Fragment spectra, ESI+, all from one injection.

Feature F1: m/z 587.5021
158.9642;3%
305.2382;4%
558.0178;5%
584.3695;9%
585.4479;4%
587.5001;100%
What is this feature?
Tentative composition C36H68NaO4+. A better scan would help confirm this. Retention time: 639 s.

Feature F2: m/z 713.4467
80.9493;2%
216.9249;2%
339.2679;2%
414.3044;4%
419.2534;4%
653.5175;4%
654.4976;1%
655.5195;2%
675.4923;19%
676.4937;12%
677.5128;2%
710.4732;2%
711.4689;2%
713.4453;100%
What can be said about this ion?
Tentative composition C37H62N4NaO8+. A better scan would help confirm this. Retention time: 648 s.

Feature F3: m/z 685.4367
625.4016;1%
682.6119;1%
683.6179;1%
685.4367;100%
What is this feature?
Tentative composition C42H63NaO4P+. This ion alone may not settle the call. Retention time: 650 s.

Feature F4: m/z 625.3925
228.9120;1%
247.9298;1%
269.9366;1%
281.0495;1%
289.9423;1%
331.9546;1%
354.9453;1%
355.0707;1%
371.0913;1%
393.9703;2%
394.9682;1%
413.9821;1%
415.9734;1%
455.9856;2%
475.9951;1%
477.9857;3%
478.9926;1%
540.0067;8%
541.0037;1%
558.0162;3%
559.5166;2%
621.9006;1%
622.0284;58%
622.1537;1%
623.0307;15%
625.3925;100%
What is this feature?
Composition C32H58NaO10+; not identified further. This ion alone may not settle the call. Retention time: 682 s.

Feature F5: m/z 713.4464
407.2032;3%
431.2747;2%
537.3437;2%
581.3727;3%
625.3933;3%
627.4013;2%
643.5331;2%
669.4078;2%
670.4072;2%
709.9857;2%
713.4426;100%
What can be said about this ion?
Tentative composition C36H66NaO12+. This ion alone may not settle the call. Retention time: 708 s.

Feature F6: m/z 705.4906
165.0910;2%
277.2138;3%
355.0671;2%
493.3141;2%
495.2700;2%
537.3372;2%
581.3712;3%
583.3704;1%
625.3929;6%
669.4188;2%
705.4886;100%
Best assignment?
Tentative composition C36H69N2O11+. This ion alone may not settle the call. Retention time: 715 s.

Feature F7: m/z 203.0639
136.0218;6% C7H6NS+ (loss of C4H5N)
159.0916;5% C10H11N2+ (loss of CS)
163.0335;14% C8H7N2S+ (loss of C3H4)
164.0397;11% C8H8N2S+•
169.0778;6%
188.0392;16%
203.0636;100% precursor
Annotation?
Likely formula C11H10N2S ([M+H]+, ion C11H11N2S+). Retention time: 721 s.
Possible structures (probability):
- 1,6-dimethyl-[1,3]thiazolo[3,2-a]benzimidazole, Cc1ccc2c(c1)nc1scc(C)n12 as [M+H]+ 0.27
- 1,4-dimethyl-[1,3]thiazolo[3,2-a]benzimidazol-4-ium, Cc1csc2n1c1ccccc1[n+]2C as [M]+ 0.15
- Cc1ccc2nc3scc(C)n3c2c1 as [M+H]+ (in silico) 0.10
- not listed 0.48

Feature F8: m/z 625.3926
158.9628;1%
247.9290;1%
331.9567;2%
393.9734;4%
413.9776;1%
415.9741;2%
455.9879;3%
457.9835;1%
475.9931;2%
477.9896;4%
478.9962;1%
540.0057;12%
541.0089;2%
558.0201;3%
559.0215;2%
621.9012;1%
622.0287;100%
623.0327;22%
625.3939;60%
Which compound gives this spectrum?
Composition C32H58NaO10+; not identified further. This ion alone may not settle the call. Much of the strong signal is not assigned to this ion. Retention time: 724 s.

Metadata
Organism or sample type: Homo sapiens
Acquired on: maXis
Preparation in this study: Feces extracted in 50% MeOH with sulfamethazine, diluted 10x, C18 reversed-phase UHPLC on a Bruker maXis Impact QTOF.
Run details: extract: 50% methanol; material: feces; method: C18 RP-UHPLC, Bruker maXis Impact; treatment: with buffer; clinical group: HIV infection with opioid and methamphetamine addiction
Dataset: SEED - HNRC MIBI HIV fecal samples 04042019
Keywords: CMI, SEED, HIV, fecal, Human
